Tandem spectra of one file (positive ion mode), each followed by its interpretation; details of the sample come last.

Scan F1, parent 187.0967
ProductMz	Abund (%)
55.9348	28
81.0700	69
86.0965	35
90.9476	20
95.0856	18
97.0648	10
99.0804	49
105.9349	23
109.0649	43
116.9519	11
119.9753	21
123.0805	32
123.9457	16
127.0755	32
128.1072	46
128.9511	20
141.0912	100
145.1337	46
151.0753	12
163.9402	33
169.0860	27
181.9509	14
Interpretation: Mass differences fit H2O to 169.0860, CH2O2 to 141.0912, C2H4O2 to 127.0755, CH2O2 + H2O to 123.0805. Small ions: 169.0860 C9H13O3+, 141.0912 C8H13O2+, 127.0755 C7H11O2+, 123.0805 C8H11O+, 109.0649 C7H9O+, 99.0804 C6H11O+, 97.0648 C6H9O+, 95.0856 C7H11+, 81.0700 C6H9+. No formula scored well. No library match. tR 49 s.

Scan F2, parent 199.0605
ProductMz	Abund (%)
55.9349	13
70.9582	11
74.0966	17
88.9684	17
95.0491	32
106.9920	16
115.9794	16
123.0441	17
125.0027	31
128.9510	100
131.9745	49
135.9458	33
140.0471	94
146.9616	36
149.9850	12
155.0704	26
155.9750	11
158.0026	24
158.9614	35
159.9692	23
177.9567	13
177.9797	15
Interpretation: Likely formula C9H10O5 ([M+H]+, ion C9H11O5+). Some main peaks are unassigned, so the spectrum may be mixed. tR 58 s.

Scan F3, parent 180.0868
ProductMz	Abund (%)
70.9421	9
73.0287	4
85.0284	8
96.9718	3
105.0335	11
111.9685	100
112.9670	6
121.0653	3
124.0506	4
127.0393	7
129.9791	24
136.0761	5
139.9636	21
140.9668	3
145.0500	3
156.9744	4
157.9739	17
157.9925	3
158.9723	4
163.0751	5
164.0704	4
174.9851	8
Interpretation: Ion formula probably C6H14NO5+. The call may need more than this one scan. Some main peaks are unassigned, so the spectrum may be mixed. tR 58 s.

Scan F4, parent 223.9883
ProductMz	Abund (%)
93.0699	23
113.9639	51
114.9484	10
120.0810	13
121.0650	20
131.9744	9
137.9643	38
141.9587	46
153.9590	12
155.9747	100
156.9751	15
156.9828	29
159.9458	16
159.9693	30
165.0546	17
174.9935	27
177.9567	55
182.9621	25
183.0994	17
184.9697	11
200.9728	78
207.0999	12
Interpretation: Reads as inorganic or metal-containing ion. Estimated probability 0.80. tR 60 s.

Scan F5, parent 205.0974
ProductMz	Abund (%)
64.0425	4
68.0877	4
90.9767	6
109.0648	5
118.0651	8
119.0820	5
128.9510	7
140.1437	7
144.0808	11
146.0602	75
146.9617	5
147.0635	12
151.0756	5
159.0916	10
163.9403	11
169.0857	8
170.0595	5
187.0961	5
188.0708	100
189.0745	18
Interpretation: Likely Tryptophan, NC(Cc1c[nH]c2ccccc12)C(=O)O (C11H12N2O2, [M+H]+). Class: Indoles and derivatives. Estimated probability 0.82. tR 62 s.
Annotated peaks: 188.0708 = C11H10NO2+ loss of NH3 | 170.0595 = C11H8NO+ loss of H2O + NH3 | 159.0916 = C10H11N2+ tryptophan immonium | 151.0756 = C9H11O2+ loss of C2H2N2 | 146.0602 = C9H8NO+ loss of C2H5NO | 144.0808 = C10H10N+ loss of CH3NO2 | 118.0651 = C8H8N+ loss of C3H5NO2 | 109.0648 = C7H9O+ loss of C4H4N2O
Candidates for C11H12N2O2 [M+H]+, with the chance of each: 0.82 Tryptophan, NC(Cc1c[nH]c2ccccc12)C(=O)O | 0.18 something else

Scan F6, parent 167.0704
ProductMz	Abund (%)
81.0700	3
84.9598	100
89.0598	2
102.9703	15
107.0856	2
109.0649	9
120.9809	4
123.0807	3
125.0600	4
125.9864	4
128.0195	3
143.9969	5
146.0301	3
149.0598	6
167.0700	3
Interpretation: Likely formula C9H10O3 ([M+H]+, ion C9H11O3+). Some main peaks are unassigned, so the spectrum may be mixed. tR 65 s.

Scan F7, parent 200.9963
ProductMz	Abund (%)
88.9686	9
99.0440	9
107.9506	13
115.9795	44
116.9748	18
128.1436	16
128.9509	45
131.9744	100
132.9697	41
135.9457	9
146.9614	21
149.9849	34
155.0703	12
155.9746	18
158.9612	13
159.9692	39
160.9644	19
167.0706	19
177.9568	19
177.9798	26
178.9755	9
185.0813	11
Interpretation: Reads as inorganic or metal-containing ion. Estimated probability 0.80. tR 71 s.

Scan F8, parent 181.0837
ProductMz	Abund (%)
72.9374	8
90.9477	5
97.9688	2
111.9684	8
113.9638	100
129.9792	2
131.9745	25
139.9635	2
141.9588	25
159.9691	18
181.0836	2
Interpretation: Reads as inorganic or metal-containing ion. Estimated probability 0.80. tR 74 s.

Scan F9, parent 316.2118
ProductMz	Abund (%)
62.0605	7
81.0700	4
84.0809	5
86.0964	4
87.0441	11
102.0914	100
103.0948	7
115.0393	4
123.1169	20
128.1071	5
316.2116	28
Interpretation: Likely formula C16H29NO5 ([M+H]+, ion C16H30NO5+). Estimated probability 0.89. tR 125 s.
Annotated peaks: 316.2116 = C16H30NO5+ precursor | 128.1071 = C7H14NO+ | 123.1169 = C9H15+ | 115.0393 = C5H7O3+ | 102.0914 = C5H12NO+ | 87.0441 = C4H7O2+ | 86.0964 = C5H12N+ | 84.0809 = C5H10N+ | 81.0700 = C6H9+ | 62.0605 = C2H8NO+
Candidates for C16H29NO5 [M+H]+, with the chance of each: 0.11 COC(=O)CCC(=O)OCCN1C(C)(C)CC(O)CC1(C)C | 0.03 CC1(C)CC(OC(=O)CCCC(=O)O)CC(C)(C)N1CCO (in silico) | 0.03 COC(=O)CCC(=O)OC1CC(C)(C)N(CCO)C(C)(C)C1 (in silico) | 0.83 something else

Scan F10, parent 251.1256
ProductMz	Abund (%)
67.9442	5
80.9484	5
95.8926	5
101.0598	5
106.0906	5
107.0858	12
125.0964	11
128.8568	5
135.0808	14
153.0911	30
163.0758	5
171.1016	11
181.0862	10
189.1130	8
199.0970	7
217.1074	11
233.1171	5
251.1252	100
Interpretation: Ion formula probably C12H20NaO4+. This scan alone may not settle the call. Estimated probability 0.71. tR 126 s.
Annotated peaks: 251.1252 = C12H20NaO4+ precursor | 199.0970 = C10H15O4+ loss of C2H5Na | 189.1130 = C9H17O4+ loss of C3H3Na | 181.0862 = C10H13O3+ loss of C2H7NaO | 171.1016 = C9H15O3+ loss of C3H5NaO | 163.0758 = C10H11O2+ loss of C2H9NaO2 | 153.0911 = C9H13O2+ loss of C3H7NaO2 | 135.0808 = C9H11O+ | 125.0964 = C8H13O+ | 107.0858 = C8H11+ | 101.0598 = C5H9O2+

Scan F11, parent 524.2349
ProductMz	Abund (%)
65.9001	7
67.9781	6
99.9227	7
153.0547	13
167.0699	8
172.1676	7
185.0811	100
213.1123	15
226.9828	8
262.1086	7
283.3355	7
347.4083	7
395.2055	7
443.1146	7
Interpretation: Likely formula C22H34O13 ([M+NH4]+, ion C22H38NO13+). This scan alone may not settle the call. Estimated probability 0.87. tR 128 s.
Annotated peaks: 395.2055 = C21H31O7+ | 213.1123 = C11H17O4+ | 185.0811 = C9H13O4+ | 167.0699 = C9H11O3+ | 153.0547 = C8H9O3+

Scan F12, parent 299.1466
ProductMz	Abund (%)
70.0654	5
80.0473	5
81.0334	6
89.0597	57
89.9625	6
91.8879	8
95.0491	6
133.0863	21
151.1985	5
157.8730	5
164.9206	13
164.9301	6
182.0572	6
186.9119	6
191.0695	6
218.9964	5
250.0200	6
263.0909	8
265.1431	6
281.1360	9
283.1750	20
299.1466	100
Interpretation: Mass differences fit H2O to 281.1360. Small ions: 133.0863 C6H13O3+, 95.0491 C6H7O+, 89.0597 C4H9O2+, 81.0334 C5H5O+, 70.0654 C4H8N+. Commonly read as 133.0863 (polyethylene glycol unit), 89.0597 (polyethylene glycol unit), though other structures fit. No formula scored well. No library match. tR 130 s.

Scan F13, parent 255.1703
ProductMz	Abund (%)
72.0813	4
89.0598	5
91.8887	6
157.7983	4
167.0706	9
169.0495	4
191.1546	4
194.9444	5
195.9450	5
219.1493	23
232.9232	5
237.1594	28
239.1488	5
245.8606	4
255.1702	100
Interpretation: Likely formula C13H22N2O3 ([M+H]+, ion C13H23N2O3+). Estimated probability 0.71. tR 132 s.
Annotated peaks: 255.1702 = C13H23N2O3+ precursor | 237.1594 = C13H21N2O2+ loss of H2O | 219.1493 = C13H19N2O+ loss of 2 H2O | 191.1546 = C12H19N2+ loss of CH2O2 + H2O | 167.0706 = C9H11O3+ loss of C4H12N2 | 72.0813 = C4H10N+

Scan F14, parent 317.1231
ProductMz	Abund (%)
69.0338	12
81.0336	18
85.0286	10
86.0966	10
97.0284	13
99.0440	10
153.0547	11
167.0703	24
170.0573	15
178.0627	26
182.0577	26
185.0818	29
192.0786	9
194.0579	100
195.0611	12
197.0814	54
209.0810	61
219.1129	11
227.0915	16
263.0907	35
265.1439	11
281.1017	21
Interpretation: Mass differences fit 2 H2O to 281.1017, 3 H2O to 263.0907, C5H8O4 to 185.0818. Small ions: 153.0547 C8H9O3+, 99.0440 C5H7O2+, 97.0284 C5H5O2+, 86.0966 C5H12N+, 85.0286 C4H5O2+, 81.0336 C5H5O+, 69.0338 C4H5O+. No formula scored well. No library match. tR 133 s.

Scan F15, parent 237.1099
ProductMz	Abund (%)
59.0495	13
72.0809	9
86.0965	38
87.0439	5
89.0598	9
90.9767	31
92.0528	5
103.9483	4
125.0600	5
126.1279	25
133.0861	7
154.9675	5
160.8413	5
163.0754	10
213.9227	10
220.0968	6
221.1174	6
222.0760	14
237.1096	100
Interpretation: Small ions: 133.0861 C6H13O3+, 125.0600 C7H9O2+, 89.0598 C4H9O2+, 87.0439 C4H7O2+, 86.0965 C5H12N+, 72.0809 C4H10N+, 59.0495 C3H7O+. Commonly read as 133.0861 (polyethylene glycol unit), 89.0598 (polyethylene glycol unit), 86.0965 (leucine or isoleucine immonium), though other structures fit. No formula scored well. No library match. tR 141 s.

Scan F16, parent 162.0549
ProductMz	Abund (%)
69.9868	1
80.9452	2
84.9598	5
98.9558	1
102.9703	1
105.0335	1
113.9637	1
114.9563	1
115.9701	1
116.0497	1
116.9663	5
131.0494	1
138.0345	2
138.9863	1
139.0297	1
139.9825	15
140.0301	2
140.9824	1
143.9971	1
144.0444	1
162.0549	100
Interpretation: Probably not a sample metabolite as such: magnesium adduct ion, MgC3H12N3OS+. Estimated probability 0.56. tR 143 s.

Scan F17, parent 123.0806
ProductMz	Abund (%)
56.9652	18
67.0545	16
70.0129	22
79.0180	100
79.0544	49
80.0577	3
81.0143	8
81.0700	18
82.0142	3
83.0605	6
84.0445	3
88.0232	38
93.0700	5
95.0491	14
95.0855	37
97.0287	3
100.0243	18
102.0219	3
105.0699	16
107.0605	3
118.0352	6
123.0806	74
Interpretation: Likely formula C8H10O ([M+H]+, ion C8H11O+). Estimated probability 0.86. tR 145 s.
Annotated peaks: 123.0806 = C8H11O+ precursor | 105.0699 = C8H9+ loss of H2O | 95.0855 = C7H11+ loss of CO | 95.0491 = C6H7O+ loss of C2H4 | 93.0700 = C7H9+ loss of CH2O | 81.0700 = C6H9+ loss of C2H2O | 79.0544 = C6H7+ loss of C2H4O | 79.0180 = C5H3O+ loss of C3H8 | 67.0545 = C5H7+ loss of C3H4O

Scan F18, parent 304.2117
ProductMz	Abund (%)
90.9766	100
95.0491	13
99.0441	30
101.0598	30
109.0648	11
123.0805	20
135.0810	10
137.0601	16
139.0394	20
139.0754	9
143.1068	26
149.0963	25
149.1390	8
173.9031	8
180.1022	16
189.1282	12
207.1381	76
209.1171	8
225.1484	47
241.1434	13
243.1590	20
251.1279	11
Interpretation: Likely formula C15H26O5 ([M+NH4]+, ion C15H30NO5+). This scan alone may not settle the call. Estimated probability 0.76. tR 151 s.
Annotated peaks: 243.1590 = C13H23O4+ loss of C2H7NO | 241.1434 = C13H21O4+ loss of C2H9NO | 225.1484 = C13H21O3+ loss of C2H9NO2 | 209.1171 = C12H17O3+ loss of C3H13NO2 | 207.1381 = C13H19O2+ loss of C2H11NO3 | 189.1282 = C13H17O+ | 149.0963 = C10H13O+ | 143.1068 = C8H15O2+ | 139.0754 = C8H11O2+ | 139.0394 = C7H7O3+ | 137.0601 = C8H9O2+ | 135.0810 = C9H11O+ | 123.0805 = C8H11O+ | 109.0648 = C7H9O+ | 101.0598 = C5H9O2+ | 99.0441 = C5H7O2+ | 95.0491 = C6H7O+

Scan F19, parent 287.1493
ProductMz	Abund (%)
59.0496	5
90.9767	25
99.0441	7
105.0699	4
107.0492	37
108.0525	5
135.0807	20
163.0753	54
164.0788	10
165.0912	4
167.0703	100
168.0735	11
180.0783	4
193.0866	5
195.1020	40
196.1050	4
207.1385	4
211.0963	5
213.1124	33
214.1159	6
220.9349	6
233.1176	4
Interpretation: Likely formula C14H22O6 ([M+H]+, ion C14H23O6+). Estimated probability 0.85. tR 156 s.
Annotated peaks: 213.1124 = C11H17O4+ loss of C3H6O2 | 211.0963 = C11H15O4+ loss of C3H8O2 | 195.1020 = C11H15O3+ loss of C3H8O3 | 193.0866 = C11H13O3+ loss of C3H10O3 | 167.0703 = C9H11O3+ | 135.0807 = C9H11O+ | 107.0492 = C7H7O+ | 99.0441 = C5H7O2+ | 59.0496 = C3H7O+
Candidates for C14H22O6 [M+H]+, with the chance of each: 0.13 COc1cc(CCCO)cc(OC)c1OC(CO)CO | 0.87 something else

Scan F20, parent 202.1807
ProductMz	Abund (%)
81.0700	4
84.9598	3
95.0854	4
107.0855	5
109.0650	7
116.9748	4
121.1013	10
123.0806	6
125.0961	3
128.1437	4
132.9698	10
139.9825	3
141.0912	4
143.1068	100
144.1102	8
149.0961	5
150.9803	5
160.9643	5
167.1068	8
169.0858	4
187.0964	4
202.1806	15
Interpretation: Likely formula C11H24NO2 ([M]+, ion C11H24NO2+). Class: Organonitrogen compounds. Estimated probability 0.75. tR 156 s.
Annotated peaks: 202.1806 = C11H24NO2+ precursor | 143.1068 = C8H15O2+ loss of C3H9N | 128.1437 = C8H18N+ loss of C3H6O2 | 121.1013 = C9H13+ loss of C2H11NO2 | 109.0650 = C7H9O+ loss of C4H15NO | 107.0855 = C8H11+ loss of C3H13NO2 | 81.0700 = C6H9+
Candidates for C11H24NO2 [M]+, with the chance of each: 0.18 Hexanoylcholine, CCCCCC(=O)OCC[N+](C)(C)C | 0.04 2-(2,3-dimethylbutanoyloxy)ethyl-trimethylazanium, CC(C)C(C)C(=O)OCC[N+](C)(C)C | 0.78 something else

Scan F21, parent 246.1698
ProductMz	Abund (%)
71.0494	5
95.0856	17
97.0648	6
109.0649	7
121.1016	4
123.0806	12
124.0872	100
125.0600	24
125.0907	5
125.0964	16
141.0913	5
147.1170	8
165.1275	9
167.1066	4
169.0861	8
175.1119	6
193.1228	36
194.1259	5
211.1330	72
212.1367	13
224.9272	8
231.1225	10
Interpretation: Likely formula C12H20O4 ([M+NH4]+, ion C12H24NO4+). Estimated probability 0.98. tR 165 s.
Annotated peaks: 211.1330 = C12H19O3+ loss of H2O + NH3 | 193.1228 = C12H17O2+ loss of 2 H2O + NH3 | 175.1119 = C12H15O+ loss of H9NO3 | 169.0861 = C9H13O3+ loss of C3H11NO | 167.1066 = C10H15O2+ loss of C2H9NO2 | 165.1275 = C11H17O+ loss of CH7NO3 | 147.1170 = C11H15+ loss of CH9NO4 | 141.0913 = C8H13O2+ | 125.0964 = C8H13O+ | 125.0600 = C7H9O2+ | 123.0806 = C8H11O+ | 121.1016 = C9H13+ | 109.0649 = C7H9O+ | 97.0648 = C6H9O+ | 95.0856 = C7H11+ | 71.0494 = C4H7O+

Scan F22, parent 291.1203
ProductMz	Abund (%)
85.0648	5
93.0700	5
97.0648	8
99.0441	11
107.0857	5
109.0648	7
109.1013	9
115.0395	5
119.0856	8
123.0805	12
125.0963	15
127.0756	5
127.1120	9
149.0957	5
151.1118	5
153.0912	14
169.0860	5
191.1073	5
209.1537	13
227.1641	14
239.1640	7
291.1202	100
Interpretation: Ion formula probably C14H20NaO5+. Estimated probability 0.56. tR 167 s.
Annotated peaks: 291.1202 = C14H20NaO5+ precursor | 191.1073 = C12H15O2+ | 169.0860 = C9H13O3+ | 153.0912 = C9H13O2+ | 151.1118 = C10H15O+ | 149.0957 = C10H13O+ | 127.1120 = C8H15O+ | 127.0756 = C7H11O2+ | 125.0963 = C8H13O+ | 123.0805 = C8H11O+ | 119.0856 = C9H11+ | 115.0395 = C5H7O3+ | 109.1013 = C8H13+ | 109.0648 = C7H9O+ | 107.0857 = C8H11+ | 99.0441 = C5H7O2+ | 97.0648 = C6H9O+ | 93.0700 = C7H9+ | 85.0648 = C5H9O+
Candidates for C14H20O5 [M+Na]+, with the chance of each: 0.10 CCCCCc1oc(CCC(=O)O)c(C(=O)O)c1C | 0.03 CCCC(=O)C1C(=O)CC(C)(C)C(C(=O)OC)C1=O | 0.87 something else

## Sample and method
Sample origin: Homo sapiens
Acquired on: Q Exactive
Clinical group: schizophrenia
Material: stool
Method: positive mode, Q Exactive
Title: Schizophrenia and aging study
Tags: Metabolomics, Stool, LC/MS
Accession: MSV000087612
